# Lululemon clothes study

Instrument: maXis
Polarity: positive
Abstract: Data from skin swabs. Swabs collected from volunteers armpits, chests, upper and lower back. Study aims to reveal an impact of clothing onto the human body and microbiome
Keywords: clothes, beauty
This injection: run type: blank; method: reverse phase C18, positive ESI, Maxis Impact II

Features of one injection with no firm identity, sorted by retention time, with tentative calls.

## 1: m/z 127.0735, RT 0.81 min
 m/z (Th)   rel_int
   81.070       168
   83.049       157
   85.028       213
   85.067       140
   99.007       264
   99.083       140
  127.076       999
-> C7H11O2+; most likely C7H10O2 as [M+H]+. No structure assigned.

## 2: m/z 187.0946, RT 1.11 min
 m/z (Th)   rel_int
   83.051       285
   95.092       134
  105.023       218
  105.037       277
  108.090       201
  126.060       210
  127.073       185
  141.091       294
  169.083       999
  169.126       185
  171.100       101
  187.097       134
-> Losses from the precursor: H2O to 169.083, C2H4O2 to 127.073.

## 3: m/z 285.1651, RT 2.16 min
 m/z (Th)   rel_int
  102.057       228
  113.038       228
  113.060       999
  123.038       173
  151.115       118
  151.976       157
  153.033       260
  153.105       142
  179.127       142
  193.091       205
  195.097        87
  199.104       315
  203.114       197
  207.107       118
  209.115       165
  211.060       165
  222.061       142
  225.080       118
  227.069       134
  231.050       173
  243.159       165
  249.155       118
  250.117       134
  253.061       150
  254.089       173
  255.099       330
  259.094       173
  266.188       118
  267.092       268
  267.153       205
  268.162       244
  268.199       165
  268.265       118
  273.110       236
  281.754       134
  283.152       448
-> Losses from the precursor: H2O to 267.153. Low-mass fragments fit 102.057 C4H8NO2+.

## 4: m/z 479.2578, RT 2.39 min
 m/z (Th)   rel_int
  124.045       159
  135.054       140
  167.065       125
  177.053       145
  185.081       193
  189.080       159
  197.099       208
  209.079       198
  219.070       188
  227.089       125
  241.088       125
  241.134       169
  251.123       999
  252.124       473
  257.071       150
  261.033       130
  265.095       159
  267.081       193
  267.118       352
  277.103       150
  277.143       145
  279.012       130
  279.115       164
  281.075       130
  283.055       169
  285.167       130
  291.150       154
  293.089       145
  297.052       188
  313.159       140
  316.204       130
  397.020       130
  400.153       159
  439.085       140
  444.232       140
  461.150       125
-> Formula candidates: C25H39N2O5S+ (score 0.09, explains 87%).

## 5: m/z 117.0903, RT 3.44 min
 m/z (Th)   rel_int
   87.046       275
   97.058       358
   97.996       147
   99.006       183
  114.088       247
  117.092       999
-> Ion formula probably C6H13O2+.

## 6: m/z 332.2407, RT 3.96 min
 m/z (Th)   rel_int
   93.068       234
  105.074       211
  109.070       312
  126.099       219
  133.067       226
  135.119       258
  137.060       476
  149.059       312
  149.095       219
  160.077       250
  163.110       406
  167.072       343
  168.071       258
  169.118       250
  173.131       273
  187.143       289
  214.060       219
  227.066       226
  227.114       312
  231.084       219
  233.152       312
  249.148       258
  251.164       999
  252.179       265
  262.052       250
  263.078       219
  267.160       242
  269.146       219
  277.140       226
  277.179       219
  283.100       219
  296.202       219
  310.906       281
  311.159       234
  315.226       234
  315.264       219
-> Formula candidates: C17H34NO5+ (score 0.18, explains 49%).

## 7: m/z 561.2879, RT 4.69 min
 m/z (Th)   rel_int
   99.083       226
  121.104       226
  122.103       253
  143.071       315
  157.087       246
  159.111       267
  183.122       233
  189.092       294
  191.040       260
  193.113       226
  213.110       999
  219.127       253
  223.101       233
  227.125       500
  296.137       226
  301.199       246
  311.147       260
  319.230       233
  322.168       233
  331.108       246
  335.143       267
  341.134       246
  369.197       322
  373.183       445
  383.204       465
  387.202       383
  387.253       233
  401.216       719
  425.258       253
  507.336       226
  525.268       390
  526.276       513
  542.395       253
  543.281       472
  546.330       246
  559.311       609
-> Losses from the precursor: H2O to 543.281, 2 H2O to 525.268.

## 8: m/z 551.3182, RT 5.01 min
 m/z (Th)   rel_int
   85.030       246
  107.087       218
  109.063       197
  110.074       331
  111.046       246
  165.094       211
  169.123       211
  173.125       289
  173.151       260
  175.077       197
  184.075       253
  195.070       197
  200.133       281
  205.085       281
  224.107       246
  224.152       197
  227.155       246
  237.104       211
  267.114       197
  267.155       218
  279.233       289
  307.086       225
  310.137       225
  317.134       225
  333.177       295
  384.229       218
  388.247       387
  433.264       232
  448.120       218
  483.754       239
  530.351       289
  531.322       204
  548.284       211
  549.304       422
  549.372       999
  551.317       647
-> Low-mass fragments fit 111.046 C6H7O2+, 107.087 C8H11+, 85.030 C4H5O2+.

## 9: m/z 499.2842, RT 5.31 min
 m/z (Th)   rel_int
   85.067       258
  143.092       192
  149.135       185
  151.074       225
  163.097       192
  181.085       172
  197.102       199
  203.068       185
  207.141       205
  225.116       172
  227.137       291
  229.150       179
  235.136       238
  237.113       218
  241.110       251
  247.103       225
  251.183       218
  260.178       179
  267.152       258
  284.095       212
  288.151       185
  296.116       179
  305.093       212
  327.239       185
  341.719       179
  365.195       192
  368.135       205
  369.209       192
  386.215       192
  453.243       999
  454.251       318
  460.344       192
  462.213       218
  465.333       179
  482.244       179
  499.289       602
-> Losses from the precursor: C2H6O to 453.243.

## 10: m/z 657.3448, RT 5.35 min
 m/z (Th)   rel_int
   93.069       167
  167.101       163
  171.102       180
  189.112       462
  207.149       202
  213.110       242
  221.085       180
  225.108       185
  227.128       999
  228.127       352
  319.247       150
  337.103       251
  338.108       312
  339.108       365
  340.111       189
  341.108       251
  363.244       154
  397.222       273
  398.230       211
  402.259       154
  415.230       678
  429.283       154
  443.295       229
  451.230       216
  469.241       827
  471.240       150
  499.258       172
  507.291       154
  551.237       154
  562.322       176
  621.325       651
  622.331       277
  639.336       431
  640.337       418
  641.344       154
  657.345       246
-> Losses from the precursor: H2O to 639.336, 2 H2O to 621.325. Formula candidates: C28H53N2O15+ (score 0.12, explains 100%).

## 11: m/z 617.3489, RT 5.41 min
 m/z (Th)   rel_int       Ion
  119.068       133
  149.061       152 C9H9O2+
  183.099       175
  183.117       315 C14H15+
  185.117       194 C10H17O3+
  189.112       220 C9H17O4+
  190.117       129
  203.128       194 C10H19O4+
  213.111       198 C11H17O4+
  227.127       600 C12H19O4+
  237.144       129
  241.140       262
  273.173       144
  298.169       152
  309.212       144
  313.185       129 C13H29O8+
  323.185       175 C18H27O5+
  334.096       216
  349.197       129
  376.192       144
  394.233       190
  411.237       296 C22H35O7+
  415.232       600 C21H35O8+
  416.234       296
  419.741       144
  429.249       999 C22H37O8+
  430.252       342
  430.284       186
  436.715       144
  462.197       137
  463.726       205
  581.334       300 C31H49O10+ loss of 2 H2O
  582.340       133
  599.341       642 C31H51O11+ loss of H2O
  600.333       182
  602.335       133
-> Ion formula probably C31H53O12+.

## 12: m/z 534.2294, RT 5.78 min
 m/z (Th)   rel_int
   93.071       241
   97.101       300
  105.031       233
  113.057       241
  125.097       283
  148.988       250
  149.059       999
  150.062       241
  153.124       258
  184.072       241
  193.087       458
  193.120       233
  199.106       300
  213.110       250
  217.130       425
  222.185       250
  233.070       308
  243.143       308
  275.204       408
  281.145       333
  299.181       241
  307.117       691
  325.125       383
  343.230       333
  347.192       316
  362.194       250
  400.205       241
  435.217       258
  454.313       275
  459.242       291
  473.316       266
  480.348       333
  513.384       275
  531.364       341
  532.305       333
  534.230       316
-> Low-mass fragments fit 97.101 C7H13+, 93.071 C7H9+.

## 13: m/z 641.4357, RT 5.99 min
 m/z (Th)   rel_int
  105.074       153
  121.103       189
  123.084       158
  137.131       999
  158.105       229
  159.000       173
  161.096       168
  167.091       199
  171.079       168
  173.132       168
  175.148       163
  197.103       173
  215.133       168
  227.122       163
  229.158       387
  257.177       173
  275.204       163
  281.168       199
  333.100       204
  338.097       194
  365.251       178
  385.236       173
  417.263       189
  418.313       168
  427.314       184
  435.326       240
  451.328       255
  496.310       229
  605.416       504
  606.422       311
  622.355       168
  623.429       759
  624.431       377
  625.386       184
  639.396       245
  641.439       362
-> Losses from the precursor: H2O to 623.429, 2 H2O to 605.416. Low-mass fragments fit 121.103 C9H13+. Formula candidates: C34H61N2O9+ (score 0.18, explains 91%).

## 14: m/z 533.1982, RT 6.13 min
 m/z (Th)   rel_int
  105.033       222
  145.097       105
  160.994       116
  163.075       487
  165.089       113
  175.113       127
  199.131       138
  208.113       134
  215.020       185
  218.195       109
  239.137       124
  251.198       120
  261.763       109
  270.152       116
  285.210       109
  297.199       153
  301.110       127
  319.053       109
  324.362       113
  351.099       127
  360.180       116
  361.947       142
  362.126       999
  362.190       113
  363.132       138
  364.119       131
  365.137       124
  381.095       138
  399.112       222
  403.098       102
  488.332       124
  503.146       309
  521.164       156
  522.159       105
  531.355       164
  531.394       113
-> Formula candidates: C22H33N2O13+ (score 0.08, explains 82%).

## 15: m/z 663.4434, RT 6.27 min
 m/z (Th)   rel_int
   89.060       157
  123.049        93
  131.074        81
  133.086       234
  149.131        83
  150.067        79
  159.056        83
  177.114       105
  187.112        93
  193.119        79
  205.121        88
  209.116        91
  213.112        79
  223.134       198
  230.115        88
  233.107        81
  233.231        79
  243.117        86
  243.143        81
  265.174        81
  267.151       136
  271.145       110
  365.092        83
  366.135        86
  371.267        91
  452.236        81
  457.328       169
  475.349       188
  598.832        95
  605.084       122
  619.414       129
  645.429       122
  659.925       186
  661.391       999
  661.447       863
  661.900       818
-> Losses from the precursor: H2O to 645.429. Low-mass fragments fit 89.060 C4H9O2+. Often a marker: 89.060 (polyethylene glycol unit); isomers are possible.

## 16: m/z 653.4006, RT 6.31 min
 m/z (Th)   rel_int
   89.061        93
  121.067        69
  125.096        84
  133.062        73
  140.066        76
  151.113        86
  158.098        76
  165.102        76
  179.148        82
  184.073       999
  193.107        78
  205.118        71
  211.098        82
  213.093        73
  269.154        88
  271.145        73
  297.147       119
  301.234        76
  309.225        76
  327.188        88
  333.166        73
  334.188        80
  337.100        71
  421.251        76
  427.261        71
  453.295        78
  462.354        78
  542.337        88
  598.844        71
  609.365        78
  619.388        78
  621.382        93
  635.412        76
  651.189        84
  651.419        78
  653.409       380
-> Low-mass fragments fit 89.061 C4H9O2+.
